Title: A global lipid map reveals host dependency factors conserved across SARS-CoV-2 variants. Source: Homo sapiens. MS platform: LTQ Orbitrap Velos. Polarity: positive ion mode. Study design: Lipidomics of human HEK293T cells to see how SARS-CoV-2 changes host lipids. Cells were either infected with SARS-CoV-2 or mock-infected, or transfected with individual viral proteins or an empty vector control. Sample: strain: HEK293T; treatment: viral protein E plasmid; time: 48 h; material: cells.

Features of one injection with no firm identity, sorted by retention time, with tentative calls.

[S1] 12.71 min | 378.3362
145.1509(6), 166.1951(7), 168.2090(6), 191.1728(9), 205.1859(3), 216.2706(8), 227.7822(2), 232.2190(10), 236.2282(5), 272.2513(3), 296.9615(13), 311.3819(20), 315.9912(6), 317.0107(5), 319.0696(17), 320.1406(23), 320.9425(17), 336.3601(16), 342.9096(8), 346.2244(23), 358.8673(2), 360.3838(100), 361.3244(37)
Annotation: The ion is C22H45NNaO2+. This ion alone may not settle the call. Some main peaks are unassigned, so the spectrum may be mixed.

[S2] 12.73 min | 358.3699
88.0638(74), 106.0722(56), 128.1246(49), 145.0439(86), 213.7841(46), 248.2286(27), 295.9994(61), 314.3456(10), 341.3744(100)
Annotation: Best ion formula, uncertain: C22H48NO2+. Some main peaks are unassigned, so the spectrum may be mixed.

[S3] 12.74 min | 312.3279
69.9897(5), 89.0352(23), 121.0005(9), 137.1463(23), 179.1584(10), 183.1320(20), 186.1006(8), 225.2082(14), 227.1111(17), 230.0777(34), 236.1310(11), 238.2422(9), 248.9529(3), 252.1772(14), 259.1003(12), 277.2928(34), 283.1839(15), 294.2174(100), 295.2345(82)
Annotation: Best ion formula, uncertain: C20H42NO+. This scan alone may not settle the call. Some main peaks are unassigned, so the spectrum may be mixed.

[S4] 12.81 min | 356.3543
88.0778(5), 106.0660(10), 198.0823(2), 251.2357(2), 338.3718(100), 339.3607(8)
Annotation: Best ion formula, uncertain: C22H46NO2+. Some main peaks are unassigned, so the spectrum may be mixed.

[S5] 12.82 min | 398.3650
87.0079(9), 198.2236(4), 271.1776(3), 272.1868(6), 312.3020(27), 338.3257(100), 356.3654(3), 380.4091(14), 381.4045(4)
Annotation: The ion is C24H48NO3+. This scan alone may not settle the call. Some main peaks are unassigned, so the spectrum may be mixed.

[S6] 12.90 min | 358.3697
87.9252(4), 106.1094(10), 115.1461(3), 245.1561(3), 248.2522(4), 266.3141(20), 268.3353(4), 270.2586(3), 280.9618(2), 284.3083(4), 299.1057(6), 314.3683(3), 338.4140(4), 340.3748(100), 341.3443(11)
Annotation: The ion is C22H48NO2+.

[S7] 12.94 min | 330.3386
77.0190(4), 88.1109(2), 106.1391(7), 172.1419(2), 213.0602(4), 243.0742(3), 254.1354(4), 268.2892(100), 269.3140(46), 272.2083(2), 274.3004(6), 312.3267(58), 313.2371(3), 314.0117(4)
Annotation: Best ion formula, uncertain: C20H44NO2+. This scan alone may not settle the call. Some main peaks are unassigned, so the spectrum may be mixed.

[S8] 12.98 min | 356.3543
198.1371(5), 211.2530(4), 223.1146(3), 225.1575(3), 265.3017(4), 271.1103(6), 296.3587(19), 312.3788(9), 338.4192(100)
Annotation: The ion is C22H46NO2+. Some main peaks are unassigned, so the spectrum may be mixed.

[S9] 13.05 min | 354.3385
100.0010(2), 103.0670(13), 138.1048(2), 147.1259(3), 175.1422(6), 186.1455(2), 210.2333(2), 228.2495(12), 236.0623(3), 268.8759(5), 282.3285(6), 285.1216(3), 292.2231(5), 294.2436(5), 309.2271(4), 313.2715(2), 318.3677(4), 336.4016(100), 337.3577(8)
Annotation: Best ion formula, uncertain: C22H44NO2+. Some main peaks are unassigned, so the spectrum may be mixed.

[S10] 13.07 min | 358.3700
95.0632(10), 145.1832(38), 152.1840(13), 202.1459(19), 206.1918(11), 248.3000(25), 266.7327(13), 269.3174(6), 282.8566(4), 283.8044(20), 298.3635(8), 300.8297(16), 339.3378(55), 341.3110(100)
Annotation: Best ion formula, uncertain: C22H48NO2+.

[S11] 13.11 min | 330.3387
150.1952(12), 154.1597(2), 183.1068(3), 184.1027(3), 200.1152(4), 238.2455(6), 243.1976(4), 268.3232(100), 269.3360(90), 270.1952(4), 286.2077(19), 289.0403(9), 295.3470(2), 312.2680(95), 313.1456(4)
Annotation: Best ion formula, uncertain: C20H44NO2+. Some main peaks are unassigned, so the spectrum may be mixed.

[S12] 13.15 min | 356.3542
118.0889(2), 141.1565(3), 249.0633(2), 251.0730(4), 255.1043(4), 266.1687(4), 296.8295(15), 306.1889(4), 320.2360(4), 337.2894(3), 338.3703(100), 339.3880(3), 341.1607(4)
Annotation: The ion is C22H46NO2+. Some main peaks are unassigned, so the spectrum may be mixed.

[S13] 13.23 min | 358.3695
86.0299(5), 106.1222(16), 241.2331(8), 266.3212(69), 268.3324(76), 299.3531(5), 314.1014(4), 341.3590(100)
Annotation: Best ion formula, uncertain: C22H48NO2+.

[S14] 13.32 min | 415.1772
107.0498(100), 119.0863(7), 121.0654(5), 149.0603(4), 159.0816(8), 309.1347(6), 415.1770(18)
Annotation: Small ions: 121.0654 C8H9O+, 119.0863 C9H11+, 107.0498 C7H7O+. No confident formula. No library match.

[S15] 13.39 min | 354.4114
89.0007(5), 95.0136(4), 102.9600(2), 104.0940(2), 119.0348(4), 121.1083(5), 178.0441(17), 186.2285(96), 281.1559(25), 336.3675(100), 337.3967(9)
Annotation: Best ion formula, uncertain: C24H52N+. This scan alone may not settle the call. Some main peaks are unassigned, so the spectrum may be mixed.
